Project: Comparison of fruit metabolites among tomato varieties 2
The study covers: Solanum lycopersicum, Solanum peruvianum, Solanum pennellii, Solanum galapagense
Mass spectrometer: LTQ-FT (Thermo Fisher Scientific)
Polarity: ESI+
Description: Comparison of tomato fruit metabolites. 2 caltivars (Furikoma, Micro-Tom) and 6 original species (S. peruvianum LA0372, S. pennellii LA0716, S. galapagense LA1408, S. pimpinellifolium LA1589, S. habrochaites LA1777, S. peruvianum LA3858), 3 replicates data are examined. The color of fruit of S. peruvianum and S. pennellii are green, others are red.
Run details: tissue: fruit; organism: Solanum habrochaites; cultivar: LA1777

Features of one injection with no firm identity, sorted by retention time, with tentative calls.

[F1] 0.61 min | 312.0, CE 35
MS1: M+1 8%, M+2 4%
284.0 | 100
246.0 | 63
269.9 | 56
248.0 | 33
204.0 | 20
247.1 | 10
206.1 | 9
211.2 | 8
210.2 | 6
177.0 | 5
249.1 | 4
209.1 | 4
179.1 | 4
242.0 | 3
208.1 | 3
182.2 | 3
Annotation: Reads as inorganic or metal-containing ion. This scan alone may not settle the call. (p = 0.78)

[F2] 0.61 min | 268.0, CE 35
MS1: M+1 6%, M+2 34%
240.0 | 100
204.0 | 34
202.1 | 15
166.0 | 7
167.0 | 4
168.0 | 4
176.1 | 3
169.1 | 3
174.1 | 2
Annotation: Reads as inorganic or metal-containing ion. This scan alone may not settle the call. (p = 0.78)

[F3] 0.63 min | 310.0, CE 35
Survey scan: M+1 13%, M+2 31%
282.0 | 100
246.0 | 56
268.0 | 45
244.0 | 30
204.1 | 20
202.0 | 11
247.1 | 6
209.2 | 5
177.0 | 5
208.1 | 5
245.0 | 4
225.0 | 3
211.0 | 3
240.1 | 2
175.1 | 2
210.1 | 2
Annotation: Reads as inorganic or metal-containing ion. This scan alone may not settle the call. (p = 0.78)

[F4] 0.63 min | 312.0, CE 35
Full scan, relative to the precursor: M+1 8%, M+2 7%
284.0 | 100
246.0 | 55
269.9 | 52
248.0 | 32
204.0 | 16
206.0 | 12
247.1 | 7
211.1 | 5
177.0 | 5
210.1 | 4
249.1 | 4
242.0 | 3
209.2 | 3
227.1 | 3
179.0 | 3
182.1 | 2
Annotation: Reads as inorganic or metal-containing ion. This scan alone may not settle the call. (p = 0.78)

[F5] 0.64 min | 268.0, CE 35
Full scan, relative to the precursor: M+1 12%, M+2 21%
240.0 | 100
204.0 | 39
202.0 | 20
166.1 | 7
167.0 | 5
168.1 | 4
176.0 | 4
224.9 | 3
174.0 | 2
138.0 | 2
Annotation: Reads as inorganic or metal-containing ion. (p = 0.80)

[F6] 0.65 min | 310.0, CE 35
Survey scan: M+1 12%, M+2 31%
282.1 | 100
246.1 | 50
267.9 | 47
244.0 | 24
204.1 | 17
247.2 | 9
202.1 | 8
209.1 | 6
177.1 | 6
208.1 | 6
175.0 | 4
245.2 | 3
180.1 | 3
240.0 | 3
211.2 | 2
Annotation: Reads as inorganic or metal-containing ion. This scan alone may not settle the call. (p = 0.78)

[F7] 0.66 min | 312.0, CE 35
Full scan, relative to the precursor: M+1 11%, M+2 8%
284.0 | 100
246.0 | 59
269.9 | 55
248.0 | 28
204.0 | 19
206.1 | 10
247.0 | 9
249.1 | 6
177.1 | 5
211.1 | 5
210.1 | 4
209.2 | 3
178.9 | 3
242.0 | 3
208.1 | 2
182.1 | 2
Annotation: Reads as inorganic or metal-containing ion. This scan alone may not settle the call. (p = 0.78)

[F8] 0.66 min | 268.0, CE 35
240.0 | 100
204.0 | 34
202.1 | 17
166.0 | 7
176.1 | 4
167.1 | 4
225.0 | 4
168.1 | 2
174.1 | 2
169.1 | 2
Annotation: Reads as inorganic or metal-containing ion. This scan alone may not settle the call. (p = 0.78)

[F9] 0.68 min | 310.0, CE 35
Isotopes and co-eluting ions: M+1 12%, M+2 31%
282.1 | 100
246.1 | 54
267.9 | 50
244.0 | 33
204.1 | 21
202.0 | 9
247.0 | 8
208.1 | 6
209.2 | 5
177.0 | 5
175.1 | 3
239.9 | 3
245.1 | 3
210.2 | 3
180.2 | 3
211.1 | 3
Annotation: Reads as inorganic or metal-containing ion. This scan alone may not settle the call. (p = 0.78)

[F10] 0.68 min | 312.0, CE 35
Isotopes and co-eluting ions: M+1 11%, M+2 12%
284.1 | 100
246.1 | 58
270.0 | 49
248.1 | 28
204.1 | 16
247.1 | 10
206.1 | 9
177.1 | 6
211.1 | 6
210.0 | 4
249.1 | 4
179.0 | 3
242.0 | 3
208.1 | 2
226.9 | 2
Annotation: Reads as inorganic or metal-containing ion. This scan alone may not settle the call. (p = 0.78)

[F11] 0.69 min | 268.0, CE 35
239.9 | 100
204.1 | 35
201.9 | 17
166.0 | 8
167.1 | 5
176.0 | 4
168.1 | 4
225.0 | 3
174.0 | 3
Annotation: Reads as inorganic or metal-containing ion. This scan alone may not settle the call. (p = 0.78)

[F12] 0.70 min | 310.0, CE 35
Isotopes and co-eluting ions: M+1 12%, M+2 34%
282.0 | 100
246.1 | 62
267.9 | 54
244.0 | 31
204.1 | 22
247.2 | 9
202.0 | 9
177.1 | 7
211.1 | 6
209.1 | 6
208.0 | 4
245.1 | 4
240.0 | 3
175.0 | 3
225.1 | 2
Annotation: Reads as inorganic or metal-containing ion. This scan alone may not settle the call. (p = 0.78)

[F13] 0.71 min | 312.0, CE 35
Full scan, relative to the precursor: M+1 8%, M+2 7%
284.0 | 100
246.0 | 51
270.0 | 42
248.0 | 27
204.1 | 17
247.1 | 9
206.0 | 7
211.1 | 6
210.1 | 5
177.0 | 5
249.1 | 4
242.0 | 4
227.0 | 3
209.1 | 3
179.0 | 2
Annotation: Reads as inorganic or metal-containing ion. This scan alone may not settle the call. (p = 0.78)

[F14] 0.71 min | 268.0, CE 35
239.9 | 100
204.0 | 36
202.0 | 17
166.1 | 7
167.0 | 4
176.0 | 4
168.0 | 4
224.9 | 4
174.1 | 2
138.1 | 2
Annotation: Reads as inorganic or metal-containing ion. (p = 0.80)

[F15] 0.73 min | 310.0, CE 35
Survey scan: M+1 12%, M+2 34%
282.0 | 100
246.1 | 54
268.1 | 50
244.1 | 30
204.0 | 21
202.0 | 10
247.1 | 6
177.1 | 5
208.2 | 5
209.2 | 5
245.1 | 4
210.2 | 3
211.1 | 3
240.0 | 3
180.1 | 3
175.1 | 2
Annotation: Reads as inorganic or metal-containing ion. This scan alone may not settle the call. (p = 0.78)

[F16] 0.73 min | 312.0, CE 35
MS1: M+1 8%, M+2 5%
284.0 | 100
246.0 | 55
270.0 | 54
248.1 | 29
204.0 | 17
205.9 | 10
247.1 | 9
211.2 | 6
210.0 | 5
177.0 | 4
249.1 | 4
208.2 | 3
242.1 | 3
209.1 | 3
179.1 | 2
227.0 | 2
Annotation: Reads as inorganic or metal-containing ion. This scan alone may not settle the call. (p = 0.78)

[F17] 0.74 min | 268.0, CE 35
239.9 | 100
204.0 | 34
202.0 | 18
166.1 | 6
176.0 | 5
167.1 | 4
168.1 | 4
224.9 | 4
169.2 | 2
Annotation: Reads as inorganic or metal-containing ion. This scan alone may not settle the call. (p = 0.77)

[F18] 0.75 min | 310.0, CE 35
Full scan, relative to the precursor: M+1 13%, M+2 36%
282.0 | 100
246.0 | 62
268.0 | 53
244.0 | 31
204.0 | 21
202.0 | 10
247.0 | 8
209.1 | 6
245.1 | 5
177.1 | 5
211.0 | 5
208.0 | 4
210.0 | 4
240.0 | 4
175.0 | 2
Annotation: Reads as inorganic or metal-containing ion. This scan alone may not settle the call. (p = 0.78)

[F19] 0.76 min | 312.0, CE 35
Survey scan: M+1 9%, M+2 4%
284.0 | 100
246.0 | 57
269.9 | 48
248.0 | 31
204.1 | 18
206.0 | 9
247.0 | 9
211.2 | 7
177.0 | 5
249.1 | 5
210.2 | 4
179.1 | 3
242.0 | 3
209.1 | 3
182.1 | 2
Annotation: Reads as inorganic or metal-containing ion. This scan alone may not settle the call. (p = 0.78)

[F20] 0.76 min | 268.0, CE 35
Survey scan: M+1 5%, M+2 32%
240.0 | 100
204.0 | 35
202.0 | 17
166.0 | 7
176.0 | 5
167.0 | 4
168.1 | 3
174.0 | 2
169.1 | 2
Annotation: Reads as inorganic or metal-containing ion. This scan alone may not settle the call. (p = 0.78)

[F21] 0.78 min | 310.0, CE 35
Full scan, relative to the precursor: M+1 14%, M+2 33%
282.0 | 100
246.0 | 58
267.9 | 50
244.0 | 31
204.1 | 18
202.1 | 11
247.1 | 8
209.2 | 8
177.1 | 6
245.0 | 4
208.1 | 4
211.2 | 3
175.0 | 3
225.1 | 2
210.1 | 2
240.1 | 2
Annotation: Reads as inorganic or metal-containing ion. (p = 0.80)

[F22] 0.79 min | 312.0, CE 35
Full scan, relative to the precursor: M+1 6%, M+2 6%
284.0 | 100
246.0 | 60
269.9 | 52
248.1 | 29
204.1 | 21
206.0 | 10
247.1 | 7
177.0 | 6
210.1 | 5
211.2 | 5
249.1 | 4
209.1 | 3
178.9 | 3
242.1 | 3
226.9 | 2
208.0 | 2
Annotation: Reads as inorganic or metal-containing ion. This scan alone may not settle the call. (p = 0.78)

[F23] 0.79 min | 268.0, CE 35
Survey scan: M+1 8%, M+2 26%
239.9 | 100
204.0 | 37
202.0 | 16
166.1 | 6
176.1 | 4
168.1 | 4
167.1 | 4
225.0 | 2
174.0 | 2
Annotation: Reads as inorganic or metal-containing ion. This scan alone may not settle the call. (p = 0.78)

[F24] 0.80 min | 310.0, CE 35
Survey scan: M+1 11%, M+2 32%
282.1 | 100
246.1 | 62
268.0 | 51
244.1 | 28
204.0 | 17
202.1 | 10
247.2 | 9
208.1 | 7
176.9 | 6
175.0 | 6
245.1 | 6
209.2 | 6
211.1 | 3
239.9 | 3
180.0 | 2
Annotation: Reads as inorganic or metal-containing ion. This scan alone may not settle the call. (p = 0.78)

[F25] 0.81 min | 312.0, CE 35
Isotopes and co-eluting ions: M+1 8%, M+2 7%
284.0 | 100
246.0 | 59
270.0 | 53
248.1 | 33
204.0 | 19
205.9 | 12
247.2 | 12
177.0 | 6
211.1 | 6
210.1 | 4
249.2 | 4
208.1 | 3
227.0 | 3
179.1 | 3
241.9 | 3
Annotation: Reads as inorganic or metal-containing ion. This scan alone may not settle the call. (p = 0.78)
